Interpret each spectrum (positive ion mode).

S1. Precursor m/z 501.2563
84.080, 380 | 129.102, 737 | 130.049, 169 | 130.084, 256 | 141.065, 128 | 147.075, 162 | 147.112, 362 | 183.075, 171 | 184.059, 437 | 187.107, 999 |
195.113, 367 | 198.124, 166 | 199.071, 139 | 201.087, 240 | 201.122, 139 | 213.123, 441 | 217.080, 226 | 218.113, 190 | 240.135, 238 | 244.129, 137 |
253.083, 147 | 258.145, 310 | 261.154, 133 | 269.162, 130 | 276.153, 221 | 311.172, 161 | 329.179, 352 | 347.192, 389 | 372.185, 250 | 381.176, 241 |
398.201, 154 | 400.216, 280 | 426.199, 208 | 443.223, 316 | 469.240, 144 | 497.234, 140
Fragments with one fitting formula: 147.075 C5H11N2O3+, 84.080 C5H10N+. Commonly read as 84.080 (lysine or pipecolate immonium), though other structures fit. No formula scored well. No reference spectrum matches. It comes off at 1.9 min.

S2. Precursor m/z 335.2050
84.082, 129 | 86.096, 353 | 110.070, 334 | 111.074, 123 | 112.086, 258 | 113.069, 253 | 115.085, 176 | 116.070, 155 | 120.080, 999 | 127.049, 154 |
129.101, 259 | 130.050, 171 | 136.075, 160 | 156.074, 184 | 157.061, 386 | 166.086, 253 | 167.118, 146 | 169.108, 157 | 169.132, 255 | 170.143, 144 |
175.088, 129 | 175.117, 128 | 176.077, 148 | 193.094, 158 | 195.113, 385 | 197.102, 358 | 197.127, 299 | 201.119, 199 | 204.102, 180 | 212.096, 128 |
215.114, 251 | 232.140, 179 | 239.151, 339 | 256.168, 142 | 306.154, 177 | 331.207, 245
Fragments with one fitting formula: 116.070 C5H10NO2+, 86.096 C5H12N+, 84.082 C5H10N+. Commonly read as 86.096 (leucine or isoleucine immonium), though other structures fit. No formula scored well. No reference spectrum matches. It comes off at 2.0 min.

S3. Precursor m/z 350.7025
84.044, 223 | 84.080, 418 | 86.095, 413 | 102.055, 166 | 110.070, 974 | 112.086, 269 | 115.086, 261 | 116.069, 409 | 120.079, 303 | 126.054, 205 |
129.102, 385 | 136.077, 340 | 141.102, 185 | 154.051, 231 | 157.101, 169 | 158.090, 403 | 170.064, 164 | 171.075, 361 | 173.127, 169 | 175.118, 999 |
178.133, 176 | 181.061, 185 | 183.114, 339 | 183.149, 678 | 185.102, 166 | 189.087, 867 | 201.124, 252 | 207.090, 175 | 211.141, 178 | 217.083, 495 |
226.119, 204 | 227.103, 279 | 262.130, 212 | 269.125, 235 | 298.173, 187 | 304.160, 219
Fragments with one fitting formula: 116.069 C5H10NO2+, 115.086 C5H11N2O+, 102.055 C4H8NO2+, 86.095 C5H12N+, 84.080 C5H10N+. Commonly read as 86.095 (leucine or isoleucine immonium), 84.080 (lysine or pipecolate immonium), though other structures fit. No formula scored well. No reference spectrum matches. It comes off at 2.1 min.

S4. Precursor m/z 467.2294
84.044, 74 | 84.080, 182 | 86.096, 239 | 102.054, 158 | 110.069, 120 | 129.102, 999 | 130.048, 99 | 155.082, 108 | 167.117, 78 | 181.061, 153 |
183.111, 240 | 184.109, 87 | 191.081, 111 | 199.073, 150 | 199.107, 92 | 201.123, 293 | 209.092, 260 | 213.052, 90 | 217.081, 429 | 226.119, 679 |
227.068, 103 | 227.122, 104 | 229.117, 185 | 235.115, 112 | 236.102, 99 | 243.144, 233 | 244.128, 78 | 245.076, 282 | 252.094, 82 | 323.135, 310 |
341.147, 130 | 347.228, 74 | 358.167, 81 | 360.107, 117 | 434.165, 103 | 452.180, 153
Fragments with one fitting formula: 102.054 C4H8NO2+, 86.096 C5H12N+, 84.080 C5H10N+. Commonly read as 86.096 (leucine or isoleucine immonium), 84.080 (lysine or pipecolate immonium), though other structures fit. No formula scored well. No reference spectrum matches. It comes off at 2.2 min.

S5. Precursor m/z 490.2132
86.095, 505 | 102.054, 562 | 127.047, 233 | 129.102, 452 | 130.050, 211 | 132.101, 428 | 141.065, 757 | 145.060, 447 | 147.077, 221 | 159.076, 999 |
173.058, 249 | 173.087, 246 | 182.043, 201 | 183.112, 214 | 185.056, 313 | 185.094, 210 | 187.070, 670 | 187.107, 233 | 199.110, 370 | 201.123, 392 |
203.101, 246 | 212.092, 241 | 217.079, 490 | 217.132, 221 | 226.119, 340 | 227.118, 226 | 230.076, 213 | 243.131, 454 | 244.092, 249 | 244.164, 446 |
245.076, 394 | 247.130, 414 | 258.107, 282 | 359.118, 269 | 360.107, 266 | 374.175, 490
Fragments with one fitting formula: 102.054 C4H8NO2+, 86.095 C5H12N+. Commonly read as 86.095 (leucine or isoleucine immonium), though other structures fit. No formula scored well. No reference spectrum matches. It comes off at 2.2 min.

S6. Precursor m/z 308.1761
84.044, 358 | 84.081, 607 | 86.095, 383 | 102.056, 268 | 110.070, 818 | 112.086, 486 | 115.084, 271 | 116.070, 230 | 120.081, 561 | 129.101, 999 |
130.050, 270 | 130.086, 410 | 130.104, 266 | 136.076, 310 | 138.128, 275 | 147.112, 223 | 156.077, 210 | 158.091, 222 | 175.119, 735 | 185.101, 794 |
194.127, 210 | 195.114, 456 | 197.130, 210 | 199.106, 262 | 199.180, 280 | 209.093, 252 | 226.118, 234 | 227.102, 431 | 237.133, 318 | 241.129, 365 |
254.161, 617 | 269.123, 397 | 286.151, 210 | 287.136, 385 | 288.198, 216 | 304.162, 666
Fragments with one fitting formula: 116.070 C5H10NO2+, 102.056 C4H8NO2+, 86.095 C5H12N+, 84.081 C5H10N+. Commonly read as 86.095 (leucine or isoleucine immonium), 84.081 (lysine or pipecolate immonium), though other structures fit. No formula scored well. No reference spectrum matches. It comes off at 2.3 min.

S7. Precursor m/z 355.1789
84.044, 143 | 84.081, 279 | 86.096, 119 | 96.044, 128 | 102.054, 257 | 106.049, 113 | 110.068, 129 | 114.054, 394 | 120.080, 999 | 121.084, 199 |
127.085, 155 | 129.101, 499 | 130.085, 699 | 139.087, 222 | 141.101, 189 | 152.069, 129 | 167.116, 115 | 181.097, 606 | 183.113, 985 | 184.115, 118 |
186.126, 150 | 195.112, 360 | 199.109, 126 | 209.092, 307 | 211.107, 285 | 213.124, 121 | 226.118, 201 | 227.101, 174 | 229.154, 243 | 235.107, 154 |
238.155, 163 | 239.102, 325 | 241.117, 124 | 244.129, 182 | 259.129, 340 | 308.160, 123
Fragments with one fitting formula: 106.049 C3H8NO3+, 102.054 C4H8NO2+, 86.096 C5H12N+, 84.081 C5H10N+. Commonly read as 84.081 (lysine or pipecolate immonium), though other structures fit. No formula scored well. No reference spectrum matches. It comes off at 2.3 min.

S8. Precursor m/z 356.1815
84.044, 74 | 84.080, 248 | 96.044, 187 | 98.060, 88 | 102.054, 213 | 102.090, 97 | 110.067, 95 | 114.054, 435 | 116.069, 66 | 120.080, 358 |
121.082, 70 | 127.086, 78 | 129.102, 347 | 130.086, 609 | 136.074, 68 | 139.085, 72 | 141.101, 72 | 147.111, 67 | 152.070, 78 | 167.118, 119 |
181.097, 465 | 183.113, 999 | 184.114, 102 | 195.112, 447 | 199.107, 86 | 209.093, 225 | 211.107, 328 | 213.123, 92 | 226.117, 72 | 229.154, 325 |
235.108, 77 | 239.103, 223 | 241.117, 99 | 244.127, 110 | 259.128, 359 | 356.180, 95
Fragments with one fitting formula: 147.111 C6H15N2O2+, 116.069 C5H10NO2+, 102.054 C4H8NO2+, 84.080 C5H10N+. Commonly read as 84.080 (lysine or pipecolate immonium), though other structures fit. Tentative formulas, best first: C16H26N3O6+ 0.16. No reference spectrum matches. It comes off at 2.3 min.

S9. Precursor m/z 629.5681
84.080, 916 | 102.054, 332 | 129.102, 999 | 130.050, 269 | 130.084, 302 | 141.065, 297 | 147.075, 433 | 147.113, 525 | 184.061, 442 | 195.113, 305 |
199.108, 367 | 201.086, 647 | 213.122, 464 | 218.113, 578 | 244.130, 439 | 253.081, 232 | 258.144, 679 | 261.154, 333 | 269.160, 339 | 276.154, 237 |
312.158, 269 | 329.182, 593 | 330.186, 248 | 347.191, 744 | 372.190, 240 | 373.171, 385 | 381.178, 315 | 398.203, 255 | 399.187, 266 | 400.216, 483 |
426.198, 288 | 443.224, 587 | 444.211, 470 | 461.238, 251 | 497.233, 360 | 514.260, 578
Fragments with one fitting formula: 147.075 C5H11N2O3+, 102.054 C4H8NO2+, 84.080 C5H10N+. Commonly read as 84.080 (lysine or pipecolate immonium), though other structures fit. No formula scored well. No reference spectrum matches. It comes off at 2.3 min.

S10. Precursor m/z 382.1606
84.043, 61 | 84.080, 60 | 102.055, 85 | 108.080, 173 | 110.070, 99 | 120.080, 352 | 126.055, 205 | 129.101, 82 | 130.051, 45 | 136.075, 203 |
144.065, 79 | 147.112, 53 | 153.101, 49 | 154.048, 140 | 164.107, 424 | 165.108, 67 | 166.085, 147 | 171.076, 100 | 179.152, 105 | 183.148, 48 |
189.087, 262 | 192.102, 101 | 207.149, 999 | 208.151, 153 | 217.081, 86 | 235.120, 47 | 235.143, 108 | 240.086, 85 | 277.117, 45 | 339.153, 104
Neutral losses: HNCO to 339.153. Fragments with one fitting formula: 102.055 C4H8NO2+, 84.080 C5H10N+. Tentative formulas, best first: C17H24N3O7+ 0.20. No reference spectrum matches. It comes off at 2.4 min.

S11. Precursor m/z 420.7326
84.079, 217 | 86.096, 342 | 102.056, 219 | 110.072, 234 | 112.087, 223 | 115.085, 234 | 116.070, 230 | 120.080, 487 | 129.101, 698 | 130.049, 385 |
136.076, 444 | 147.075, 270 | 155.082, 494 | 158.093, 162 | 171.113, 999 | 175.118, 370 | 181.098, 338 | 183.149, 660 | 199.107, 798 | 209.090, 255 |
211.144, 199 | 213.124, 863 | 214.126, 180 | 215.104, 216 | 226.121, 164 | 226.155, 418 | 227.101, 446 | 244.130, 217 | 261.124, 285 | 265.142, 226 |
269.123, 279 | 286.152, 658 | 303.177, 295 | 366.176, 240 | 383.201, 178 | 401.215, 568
Fragments with one fitting formula: 116.070 C5H10NO2+, 115.085 C5H11N2O+, 102.056 C4H8NO2+, 86.096 C5H12N+, 84.079 C5H10N+. Commonly read as 86.096 (leucine or isoleucine immonium), 84.079 (lysine or pipecolate immonium), though other structures fit. No formula scored well. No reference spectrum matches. It comes off at 2.5 min.

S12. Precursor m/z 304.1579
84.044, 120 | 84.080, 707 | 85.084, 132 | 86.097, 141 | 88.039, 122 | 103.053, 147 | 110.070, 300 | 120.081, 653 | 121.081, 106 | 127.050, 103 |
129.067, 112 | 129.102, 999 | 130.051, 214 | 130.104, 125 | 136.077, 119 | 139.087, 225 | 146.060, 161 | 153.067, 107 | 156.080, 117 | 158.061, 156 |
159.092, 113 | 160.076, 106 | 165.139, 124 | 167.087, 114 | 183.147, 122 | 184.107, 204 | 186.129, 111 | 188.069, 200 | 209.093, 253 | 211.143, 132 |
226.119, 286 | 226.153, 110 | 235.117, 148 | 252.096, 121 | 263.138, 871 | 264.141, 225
Fragments with one fitting formula: 88.039 C3H6NO2+, 86.097 C5H12N+, 84.080 C5H10N+. Commonly read as 84.080 (lysine or pipecolate immonium), though other structures fit. No formula scored well. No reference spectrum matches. It comes off at 2.5 min.

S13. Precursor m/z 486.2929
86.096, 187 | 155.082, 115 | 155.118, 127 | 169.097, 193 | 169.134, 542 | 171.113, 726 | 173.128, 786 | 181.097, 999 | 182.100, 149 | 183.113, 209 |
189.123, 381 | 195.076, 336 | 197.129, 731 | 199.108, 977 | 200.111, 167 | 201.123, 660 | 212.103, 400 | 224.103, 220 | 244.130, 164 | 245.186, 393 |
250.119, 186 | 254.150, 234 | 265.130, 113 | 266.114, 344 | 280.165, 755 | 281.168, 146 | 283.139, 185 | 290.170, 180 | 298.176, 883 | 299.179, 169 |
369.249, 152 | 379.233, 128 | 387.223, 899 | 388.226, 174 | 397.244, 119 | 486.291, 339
Fragments with one fitting formula: 86.096 C5H12N+. Commonly read as 86.096 (leucine or isoleucine immonium), though other structures fit. No formula scored well. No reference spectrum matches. It comes off at 2.7 min.

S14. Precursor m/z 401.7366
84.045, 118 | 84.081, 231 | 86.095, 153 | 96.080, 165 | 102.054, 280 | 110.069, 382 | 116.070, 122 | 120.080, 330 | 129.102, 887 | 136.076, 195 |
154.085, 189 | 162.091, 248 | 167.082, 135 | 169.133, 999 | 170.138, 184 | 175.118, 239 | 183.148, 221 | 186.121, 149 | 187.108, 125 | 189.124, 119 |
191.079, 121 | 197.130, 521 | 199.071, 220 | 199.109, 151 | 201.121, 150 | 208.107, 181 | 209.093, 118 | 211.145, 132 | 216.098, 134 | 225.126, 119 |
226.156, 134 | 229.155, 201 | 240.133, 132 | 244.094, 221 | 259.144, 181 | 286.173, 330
Fragments with one fitting formula: 116.070 C5H10NO2+, 102.054 C4H8NO2+, 86.095 C5H12N+, 84.081 C5H10N+. Commonly read as 86.095 (leucine or isoleucine immonium), 84.081 (lysine or pipecolate immonium), though other structures fit. No formula scored well. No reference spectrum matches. It comes off at 2.8 min.

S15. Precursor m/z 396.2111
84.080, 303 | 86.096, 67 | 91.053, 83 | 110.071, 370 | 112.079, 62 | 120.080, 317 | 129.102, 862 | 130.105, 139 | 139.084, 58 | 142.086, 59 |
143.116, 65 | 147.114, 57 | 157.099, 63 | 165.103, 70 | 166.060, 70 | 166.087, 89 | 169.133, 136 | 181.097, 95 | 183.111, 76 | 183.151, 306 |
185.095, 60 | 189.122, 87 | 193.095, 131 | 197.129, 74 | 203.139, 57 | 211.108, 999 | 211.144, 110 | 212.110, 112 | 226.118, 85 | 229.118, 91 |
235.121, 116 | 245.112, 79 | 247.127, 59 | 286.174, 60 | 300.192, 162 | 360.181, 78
Fragments with one fitting formula: 86.096 C5H12N+, 84.080 C5H10N+. Commonly read as 84.080 (lysine or pipecolate immonium), though other structures fit. Tentative formulas, best first: C19H30N3O6+ 0.08. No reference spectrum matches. It comes off at 2.8 min.

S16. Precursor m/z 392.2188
84.044, 50 C4H6NO+ | 86.096, 47 C5H12N+ | 120.080, 134 C8H10N+ | 136.075, 98 C8H10NO+ | 165.054, 40 | 166.086, 58 C9H12NO2+ | 181.097, 274 C9H13N2O2+ | 182.080, 64 C9H12NO3+ | 183.149, 75 C10H19N2O+ | 199.109, 58 C9H15N2O3+ |
209.092, 132 C10H13N2O3+ | 211.145, 51 C11H19N2O2+ | 245.116, 41 | 263.140, 92 C14H19N2O3+ | 279.135, 999 C14H19N2O4+ | 280.137, 127
[M+H]+ of C20H29N3O5; a weak lead is Ile-Pro-Tyr, CCC(C)C(N)C(=O)N1CCCC1C(=O)NC(Cc1ccc(O)cc1)C(=O)O or something close to it. It comes off at 2.9 min.

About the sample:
Source given for the study: environmental samples
Acquired on: maXis
Preparation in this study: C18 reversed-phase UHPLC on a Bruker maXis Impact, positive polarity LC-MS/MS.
Setting: cave
Material: bacterial isolate
Title: Cave Bacteria Metabolic Profiling
MassIVE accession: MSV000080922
